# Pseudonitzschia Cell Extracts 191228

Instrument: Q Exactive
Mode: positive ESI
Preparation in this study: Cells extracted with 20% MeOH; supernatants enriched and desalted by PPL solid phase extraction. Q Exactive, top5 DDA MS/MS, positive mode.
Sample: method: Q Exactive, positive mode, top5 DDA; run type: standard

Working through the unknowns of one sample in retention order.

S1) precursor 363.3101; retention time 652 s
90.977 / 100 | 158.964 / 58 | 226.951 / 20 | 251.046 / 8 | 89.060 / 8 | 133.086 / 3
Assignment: Tentative composition C20H43O5+. Much of the strong signal is not assigned to this ion.

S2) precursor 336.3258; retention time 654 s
90.977 / 100 | 95.086 / 81 [C7H11+] | 81.070 / 72 [C6H9+] | 319.301 / 71 [C22H39O+ (NH3 lost)] | 109.101 / 62 [C8H13+] | 158.964 / 57 | 89.060 / 55 | 301.289 / 45 | 83.086 / 44 [C6H11+] | 97.102 / 44 [C7H13+] | 151.097 / 38 | 336.326 / 34 [C22H42NO+ (precursor)] | 121.102 / 26 [C9H13+] | 135.117 / 25 [C10H15+] | 123.117 / 25 [C9H15+] | 133.101 / 25 [C10H13+] | 226.951 / 24 | 111.117 / 21 [C8H15+]
Assignment: Composition C22H42NO+; not identified further. Confidence 0.97.

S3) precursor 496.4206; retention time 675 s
89.060 / 100 | 133.086 / 51 | 479.394 / 20 [C26H55O7+ (NH3 lost)] | 177.112 / 16 | 85.102 / 16 [C6H13+] | 283.175 / 12 [C12H27O7+] | 285.279 / 6 | 97.102 / 5 [C7H13+] | 83.086 / 4 | 111.117 / 3 | 117.091 / 3 | 329.304 / 3 | 99.117 / 3 | 130.086 / 2 | 87.044 / 2 | 239.149 / 2 | 195.123 / 2
Assignment: Tentatively 3,6,9,12,15,18-Hexaoxadotriacontan-1-ol, CCCCCCCCCCCCCCOCCOCCOCCOCCOCCOCCO or a related isomer (C26H54O7, [M+NH4]+). Likely class: Organooxygen compounds. Confidence 0.59.
Candidates for C26H54O7 [M+NH4]+, with the chance of each: 3,6,9,12,15,18-Hexaoxadotriacontan-1-ol, CCCCCCCCCCCCCCOCCOCCOCCOCCOCCOCCO (59%) | other (41%)

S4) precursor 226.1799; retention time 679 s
173.132 / 100 [C13H17+ (2 H2O + NH3 lost)] | 81.070 / 90 [C6H9+] | 95.086 / 81 [C7H11+] | 161.969 / 72 | 107.086 / 58 [C8H11+] | 131.086 / 45 [C10H11+ (C3H13NO2 lost)] | 117.980 / 39 | 93.070 / 37 [C7H9+] | 226.180 / 36 [C13H24NO2+ (precursor)] | 163.148 / 33 [C12H19+ (CH5NO2 lost)] | 114.957 / 29 | 191.143 / 29 [C13H19O+ (H2O + NH3 lost)] | 121.101 / 27 [C9H13+] | 209.154 / 26 [C13H21O2+ (NH3 lost)] | 79.055 / 24 [C6H7+] | 149.132 / 23 [C11H17+ (C2H7NO2 lost)] | 116.972 / 22 | 147.117 / 21 [C11H15+ (C2H9NO2 lost)]
Assignment: Tentative composition C13H24NO2+. Confidence 0.88.

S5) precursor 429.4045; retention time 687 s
338.341 / 100 [C22H44NO+ (C3H9NO2 lost)] | 321.315 / 17 [C22H41O+] | 303.304 / 10 [C22H39+] | 97.102 / 10 [C7H13+] | 83.086 / 9 [C6H11+] | 95.086 / 6 [C7H11+] | 111.117 / 5 [C8H15+] | 81.070 / 5 [C6H9+] | 135.117 / 5 [C10H15+] | 109.101 / 5 [C8H13+] | 121.101 / 4 [C9H13+] | 149.132 / 4 | 114.092 / 4 | 163.148 / 3 | 123.117 / 3 | 100.076 / 3 | 111.081 / 2 | 128.107 / 2
Assignment: Tentative composition C25H53N2O3+. Confidence 0.78.

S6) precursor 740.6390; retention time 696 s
259.242 / 100 [C19H31+] | 177.163 / 58 [C13H21+] | 95.086 / 35 [C7H11+] | 331.262 / 31 | 109.101 / 30 [C8H13+] | 81.071 / 28 [C6H9+] | 135.117 / 23 [C10H15+] | 189.163 / 18 [C14H21+] | 467.367 / 15 | 83.086 / 12 [C6H11+] | 97.101 / 11 [C7H13+] | 440.344 / 11 | 411.309 / 10 | 441.347 / 9 | 495.400 / 9 | 85.102 / 9 [C6H13+] | 439.343 / 7 [C26H47O5+] | 593.537 / 7
Assignment: Tentative composition C44H86NO7+. Confidence 0.74.

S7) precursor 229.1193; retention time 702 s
229.119 / 100 [C11H13N6+ (precursor)] | 147.066 / 73 [C7H7N4+ (C4H6N2 lost)] | 188.092 / 72 | 188.106 / 67 [C10H12N4+•] | 187.098 / 56 [C10H11N4+ (CH2N2 lost)] | 161.082 / 27 [C8H9N4+ (C3H4N2 lost)] | 106.040 / 22 [C5H4N3+] | 202.108 / 20 [C10H12N5+ (HCN lost)] | 147.079 / 16 [C8H9N3+•] | 189.100 / 16 | 149.082 / 16 [C7H9N4+ (C4H4N2 lost)] | 110.071 / 14 [C5H8N3+] | 146.071 / 14 [C8H8N3+ (C3H5N3 lost)] | 120.056 / 14 [C6H6N3+] | 122.071 / 14 [C6H8N3+] | 212.093 / 13 [C11H10N5+ (NH3 lost)] | 163.098 / 11 [C8H11N4+ (C3H2N2 lost)] | 81.045 / 9 [C4H5N2+]
Assignment: Tentative composition C11H13N6+. Confidence 0.57.

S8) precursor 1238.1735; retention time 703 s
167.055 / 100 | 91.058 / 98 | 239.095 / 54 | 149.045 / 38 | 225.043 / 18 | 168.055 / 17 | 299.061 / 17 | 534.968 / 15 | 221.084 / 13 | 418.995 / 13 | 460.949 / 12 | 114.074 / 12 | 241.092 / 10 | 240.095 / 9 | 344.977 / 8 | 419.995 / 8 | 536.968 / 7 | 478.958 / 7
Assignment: Likely siloxane background ion. Confidence 0.95.

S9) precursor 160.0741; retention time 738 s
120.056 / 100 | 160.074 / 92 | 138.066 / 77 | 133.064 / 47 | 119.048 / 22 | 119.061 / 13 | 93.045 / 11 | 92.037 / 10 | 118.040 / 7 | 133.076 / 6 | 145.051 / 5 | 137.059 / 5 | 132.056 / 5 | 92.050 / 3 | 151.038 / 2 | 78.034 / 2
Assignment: Mass differences fit HCN to 133.064.

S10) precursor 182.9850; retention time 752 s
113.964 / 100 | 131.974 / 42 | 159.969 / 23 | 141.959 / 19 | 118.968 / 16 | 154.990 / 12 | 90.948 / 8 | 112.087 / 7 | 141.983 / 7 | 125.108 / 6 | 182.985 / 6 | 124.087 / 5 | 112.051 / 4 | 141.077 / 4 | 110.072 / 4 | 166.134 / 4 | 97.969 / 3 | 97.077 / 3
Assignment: Mass differences fit CO to 154.990.

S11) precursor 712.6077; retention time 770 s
565.519 / 100 [C36H69O4+] | 425.326 / 81 [C25H45O5+] | 439.342 / 59 [C26H47O5+] | 85.102 / 29 [C6H13+] | 95.086 / 28 [C7H11+] | 411.310 / 20 | 113.060 / 19 [C6H9O2+] | 453.358 / 18 [C27H49O5+] | 81.070 / 18 [C6H9+] | 85.065 / 17 [C5H9O+] | 109.101 / 14 [C8H13+] | 83.086 / 14 [C6H11+] | 97.102 / 11 [C7H13+] | 123.117 / 10 [C9H15+] | 95.049 / 9 [C6H7O+] | 111.117 / 5 [C8H15+] | 239.237 / 4 [C16H31O+] | 137.132 / 4
Assignment: Tentative composition C42H82NO7+.

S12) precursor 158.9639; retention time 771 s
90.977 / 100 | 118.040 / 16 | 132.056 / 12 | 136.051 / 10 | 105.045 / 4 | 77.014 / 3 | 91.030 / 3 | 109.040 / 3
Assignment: No annotation.

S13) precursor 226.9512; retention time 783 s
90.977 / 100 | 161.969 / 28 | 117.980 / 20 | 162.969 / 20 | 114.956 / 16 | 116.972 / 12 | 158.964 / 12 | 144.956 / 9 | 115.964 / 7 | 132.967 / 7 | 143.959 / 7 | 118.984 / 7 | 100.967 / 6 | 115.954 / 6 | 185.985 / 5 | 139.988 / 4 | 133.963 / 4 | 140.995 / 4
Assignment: Likely inorganic or metal-containing ion. Confidence 0.80.

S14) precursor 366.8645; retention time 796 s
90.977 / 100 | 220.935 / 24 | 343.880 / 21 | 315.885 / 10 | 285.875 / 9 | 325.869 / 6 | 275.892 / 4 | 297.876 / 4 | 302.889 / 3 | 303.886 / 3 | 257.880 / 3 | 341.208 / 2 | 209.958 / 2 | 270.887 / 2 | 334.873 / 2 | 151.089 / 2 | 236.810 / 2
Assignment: Likely inorganic or metal-containing ion. Confidence 0.80.

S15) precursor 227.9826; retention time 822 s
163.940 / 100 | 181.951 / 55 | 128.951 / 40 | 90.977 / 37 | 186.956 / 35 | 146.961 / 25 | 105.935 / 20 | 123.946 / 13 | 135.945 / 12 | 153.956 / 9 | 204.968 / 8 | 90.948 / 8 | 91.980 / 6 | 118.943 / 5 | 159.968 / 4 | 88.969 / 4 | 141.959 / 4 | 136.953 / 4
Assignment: Likely inorganic or metal-containing ion. Confidence 0.80.

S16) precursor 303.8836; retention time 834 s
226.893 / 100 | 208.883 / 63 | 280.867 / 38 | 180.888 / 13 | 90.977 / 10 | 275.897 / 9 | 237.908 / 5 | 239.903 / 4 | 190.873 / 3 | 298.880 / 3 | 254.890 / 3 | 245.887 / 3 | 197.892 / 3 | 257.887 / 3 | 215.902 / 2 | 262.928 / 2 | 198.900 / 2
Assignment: Likely inorganic or metal-containing ion. Confidence 0.80.
